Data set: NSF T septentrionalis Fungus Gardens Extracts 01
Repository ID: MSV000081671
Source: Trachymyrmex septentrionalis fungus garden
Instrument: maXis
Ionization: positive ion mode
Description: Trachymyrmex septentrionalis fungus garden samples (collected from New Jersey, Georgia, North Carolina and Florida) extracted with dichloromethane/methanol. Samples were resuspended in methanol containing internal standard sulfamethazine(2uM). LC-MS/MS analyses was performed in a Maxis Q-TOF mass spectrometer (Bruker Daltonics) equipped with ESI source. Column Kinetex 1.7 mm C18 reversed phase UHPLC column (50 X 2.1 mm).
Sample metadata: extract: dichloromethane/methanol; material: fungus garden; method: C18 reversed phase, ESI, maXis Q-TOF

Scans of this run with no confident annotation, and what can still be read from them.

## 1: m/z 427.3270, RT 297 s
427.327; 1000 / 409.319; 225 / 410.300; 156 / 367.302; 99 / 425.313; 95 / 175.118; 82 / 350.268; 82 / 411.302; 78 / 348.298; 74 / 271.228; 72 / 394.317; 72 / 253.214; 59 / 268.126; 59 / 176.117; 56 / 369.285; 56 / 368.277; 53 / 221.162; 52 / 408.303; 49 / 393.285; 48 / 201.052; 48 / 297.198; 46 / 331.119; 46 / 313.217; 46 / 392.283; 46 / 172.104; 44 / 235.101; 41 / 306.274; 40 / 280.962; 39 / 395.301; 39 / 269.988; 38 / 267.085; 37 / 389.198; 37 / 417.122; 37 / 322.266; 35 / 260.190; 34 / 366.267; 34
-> Ion formula probably C22H43N4O4+.

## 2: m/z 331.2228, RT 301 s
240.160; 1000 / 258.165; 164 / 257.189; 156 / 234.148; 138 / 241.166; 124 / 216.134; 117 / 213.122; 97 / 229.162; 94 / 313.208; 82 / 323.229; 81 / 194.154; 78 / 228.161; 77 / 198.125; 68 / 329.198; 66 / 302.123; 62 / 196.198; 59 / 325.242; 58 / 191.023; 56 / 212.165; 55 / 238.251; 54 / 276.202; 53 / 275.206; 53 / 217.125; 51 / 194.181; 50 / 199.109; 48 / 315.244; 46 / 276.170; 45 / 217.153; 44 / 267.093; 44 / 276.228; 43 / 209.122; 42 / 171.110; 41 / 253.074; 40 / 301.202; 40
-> Formula candidates: C16H31N2O5+ (score 0.22, explains 43%). Losses from the precursor: C3H9NO2 to 240.160.

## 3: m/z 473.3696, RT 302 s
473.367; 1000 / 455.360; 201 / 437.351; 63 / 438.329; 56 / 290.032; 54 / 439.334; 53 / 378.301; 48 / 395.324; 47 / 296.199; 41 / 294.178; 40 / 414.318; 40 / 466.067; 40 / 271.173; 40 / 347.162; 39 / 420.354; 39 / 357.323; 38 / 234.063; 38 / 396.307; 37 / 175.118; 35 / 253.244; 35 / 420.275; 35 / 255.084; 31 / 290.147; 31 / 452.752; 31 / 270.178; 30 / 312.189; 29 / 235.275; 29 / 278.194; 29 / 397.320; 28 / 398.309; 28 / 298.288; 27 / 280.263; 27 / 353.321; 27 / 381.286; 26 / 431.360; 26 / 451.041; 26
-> Losses from the precursor: H2O to 455.360, C2H2O to 431.360, C6H6 to 395.324.

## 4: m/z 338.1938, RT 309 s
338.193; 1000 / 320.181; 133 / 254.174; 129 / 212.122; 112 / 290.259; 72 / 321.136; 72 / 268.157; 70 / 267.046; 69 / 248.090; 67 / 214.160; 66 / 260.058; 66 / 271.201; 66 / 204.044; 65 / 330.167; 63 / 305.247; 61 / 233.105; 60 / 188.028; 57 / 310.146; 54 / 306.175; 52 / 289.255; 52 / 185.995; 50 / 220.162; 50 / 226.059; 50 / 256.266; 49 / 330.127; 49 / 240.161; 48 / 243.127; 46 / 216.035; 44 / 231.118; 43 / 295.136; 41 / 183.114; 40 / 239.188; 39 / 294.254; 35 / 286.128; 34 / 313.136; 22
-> The ion is C16H29NNaO5+. This ion alone may not settle the call.

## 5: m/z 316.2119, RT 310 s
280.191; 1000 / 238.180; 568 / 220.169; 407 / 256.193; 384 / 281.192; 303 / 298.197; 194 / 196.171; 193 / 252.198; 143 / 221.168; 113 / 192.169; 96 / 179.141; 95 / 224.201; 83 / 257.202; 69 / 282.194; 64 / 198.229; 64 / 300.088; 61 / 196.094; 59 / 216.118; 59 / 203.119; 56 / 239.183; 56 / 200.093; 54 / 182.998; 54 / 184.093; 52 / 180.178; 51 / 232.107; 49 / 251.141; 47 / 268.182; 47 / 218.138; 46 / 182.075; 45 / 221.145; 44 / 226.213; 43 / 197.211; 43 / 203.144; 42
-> Ion C16H30NO5+, likely [M+H]+ of C16H29NO5; structure open.
Peak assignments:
- 218.138 C10H20NO4+ (C6H10O lost)
- 220.169 C14H22NO+ (C2H8O4 lost)
- 224.201 C14H26NO+ (C2H4O4 lost)
- 238.180 C14H24NO2+ (C2H6O3 lost)
- 280.191 C16H26NO3+ (2 H2O lost)

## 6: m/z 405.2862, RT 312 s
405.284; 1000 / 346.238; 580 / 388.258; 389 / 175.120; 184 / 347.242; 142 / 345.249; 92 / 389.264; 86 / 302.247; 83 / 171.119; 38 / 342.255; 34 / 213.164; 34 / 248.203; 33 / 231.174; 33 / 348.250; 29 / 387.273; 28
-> Ion C22H37N4O3+, likely [M+H]+ of C22H36N4O3; structure open. Class: Carboxylic acids and derivatives.
Peak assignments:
- 213.164 C16H21+
- 231.174 C16H23O+
- 302.247 C20H32NO+
- 346.238 C21H32NO3+ (CH5N3 lost)
- 388.258 C22H34N3O3+ (NH3 lost)
- 405.284 C22H37N4O3+ precursor

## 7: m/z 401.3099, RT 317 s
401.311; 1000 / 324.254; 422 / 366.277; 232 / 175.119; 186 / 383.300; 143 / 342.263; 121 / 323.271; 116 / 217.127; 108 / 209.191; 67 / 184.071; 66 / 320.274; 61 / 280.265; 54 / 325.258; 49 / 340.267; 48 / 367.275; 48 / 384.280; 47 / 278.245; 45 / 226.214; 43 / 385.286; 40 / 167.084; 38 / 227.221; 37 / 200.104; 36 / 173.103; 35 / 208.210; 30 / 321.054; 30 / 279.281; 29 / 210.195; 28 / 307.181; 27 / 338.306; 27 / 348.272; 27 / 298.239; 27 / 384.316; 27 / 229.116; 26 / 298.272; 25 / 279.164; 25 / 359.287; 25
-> Formula candidates: C20H41N4O4+ (score 0.85, explains 60%). If right, neutral C20H40N4O4, [M+H]+. If C20H41N4O4+: fragments: 383.300 C20H39N4O3+, 366.277 C20H36N3O3+, 342.263 C19H36NO4+, 324.254 C19H34NO3+, 323.271 C19H35N2O2+, 278.245 C13H32N3O3+, 200.104 C8H14N3O3+, 184.071 C7H10N3O3+, 175.119 C6H15N4O2+, 173.103 C6H13N4O2+. Losses from the precursor: H2O to 383.300.

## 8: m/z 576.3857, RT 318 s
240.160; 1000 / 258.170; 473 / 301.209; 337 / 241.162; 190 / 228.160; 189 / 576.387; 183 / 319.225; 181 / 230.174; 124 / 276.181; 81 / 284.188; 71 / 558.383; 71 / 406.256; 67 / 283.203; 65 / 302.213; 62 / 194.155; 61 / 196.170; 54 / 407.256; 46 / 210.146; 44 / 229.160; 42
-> Ion formula probably C28H54N3O9+.
Peak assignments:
- 196.170 C12H22NO+
- 228.160 C12H22NO3+
- 230.174 C12H24NO3+
- 240.160 C13H22NO3+
- 258.170 C13H24NO4+
- 276.181 C13H26NO5+
- 576.387 C28H54N3O9+ precursor

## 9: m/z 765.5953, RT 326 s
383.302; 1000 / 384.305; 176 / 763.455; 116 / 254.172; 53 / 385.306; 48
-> Ion formula probably C40H77N8O6+. This ion alone may not settle the call.
Peak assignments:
- 254.172 C10H20N7O+
- 383.302 C20H39N4O3+

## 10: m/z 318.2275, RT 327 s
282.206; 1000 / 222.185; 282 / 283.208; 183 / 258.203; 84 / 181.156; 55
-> Ion C16H32NO5+, likely [M+H]+ of C16H31NO5; structure open.
Peak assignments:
- 222.185 C14H24NO+ (C2H8O4 lost)
- 282.206 C16H28NO3+ (2 H2O lost)

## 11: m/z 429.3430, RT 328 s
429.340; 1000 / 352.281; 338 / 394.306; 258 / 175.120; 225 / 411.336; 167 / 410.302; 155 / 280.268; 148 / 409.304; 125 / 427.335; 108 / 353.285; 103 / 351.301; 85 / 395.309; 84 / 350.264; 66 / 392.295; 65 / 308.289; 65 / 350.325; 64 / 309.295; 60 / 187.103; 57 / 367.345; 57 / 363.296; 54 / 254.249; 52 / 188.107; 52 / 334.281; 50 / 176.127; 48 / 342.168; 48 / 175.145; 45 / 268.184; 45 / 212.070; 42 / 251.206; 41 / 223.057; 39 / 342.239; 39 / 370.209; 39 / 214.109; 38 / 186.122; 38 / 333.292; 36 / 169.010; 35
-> Formula candidates: C22H45N4O4+ (score 0.17, explains 35%). Losses from the precursor: H2O + NH3 to 394.306.

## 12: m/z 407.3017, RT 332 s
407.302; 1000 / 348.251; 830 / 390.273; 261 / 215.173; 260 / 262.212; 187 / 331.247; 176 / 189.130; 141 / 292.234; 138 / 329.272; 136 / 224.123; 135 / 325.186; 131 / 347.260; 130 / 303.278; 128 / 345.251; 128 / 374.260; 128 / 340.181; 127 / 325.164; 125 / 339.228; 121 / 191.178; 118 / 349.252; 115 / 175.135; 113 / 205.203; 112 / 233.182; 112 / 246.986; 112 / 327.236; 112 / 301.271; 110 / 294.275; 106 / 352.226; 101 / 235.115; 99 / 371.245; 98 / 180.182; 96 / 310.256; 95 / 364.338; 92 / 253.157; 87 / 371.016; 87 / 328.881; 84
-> Ion formula probably C22H39N4O3+.

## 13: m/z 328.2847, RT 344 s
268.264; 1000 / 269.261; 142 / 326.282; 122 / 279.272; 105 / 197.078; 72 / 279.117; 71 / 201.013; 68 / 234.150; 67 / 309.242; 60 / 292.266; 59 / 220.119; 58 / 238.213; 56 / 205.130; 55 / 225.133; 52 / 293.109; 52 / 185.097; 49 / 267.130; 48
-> Ion formula probably C19H38NO3+.
Peak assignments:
- 268.264 C17H34NO+ (C2H4O2 lost)

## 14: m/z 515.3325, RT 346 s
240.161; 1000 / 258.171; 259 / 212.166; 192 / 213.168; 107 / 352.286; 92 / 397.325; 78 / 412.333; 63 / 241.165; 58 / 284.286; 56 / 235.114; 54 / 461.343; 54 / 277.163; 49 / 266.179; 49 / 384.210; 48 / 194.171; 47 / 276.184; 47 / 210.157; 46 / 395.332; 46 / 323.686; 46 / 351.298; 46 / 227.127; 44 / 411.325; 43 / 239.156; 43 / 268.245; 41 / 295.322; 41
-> Ion formula probably C26H47N2O8+.
Peak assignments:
- 227.127 C12H19O4+
- 240.161 C16H20N2+•
- 258.171 C13H24NO4+
- 277.163 C13H25O6+
- 352.286 C21H38NO3+

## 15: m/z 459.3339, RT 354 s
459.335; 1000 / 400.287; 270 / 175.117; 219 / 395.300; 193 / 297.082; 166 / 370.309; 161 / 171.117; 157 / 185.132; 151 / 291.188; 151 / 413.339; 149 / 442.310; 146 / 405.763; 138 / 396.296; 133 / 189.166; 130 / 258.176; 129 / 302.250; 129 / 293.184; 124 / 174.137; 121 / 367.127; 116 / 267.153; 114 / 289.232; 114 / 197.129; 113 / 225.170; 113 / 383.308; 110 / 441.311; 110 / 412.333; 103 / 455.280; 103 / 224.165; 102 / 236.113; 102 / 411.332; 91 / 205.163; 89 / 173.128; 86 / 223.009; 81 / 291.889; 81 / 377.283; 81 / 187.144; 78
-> Ion formula probably C26H43N4O3+. A better scan would help confirm this.
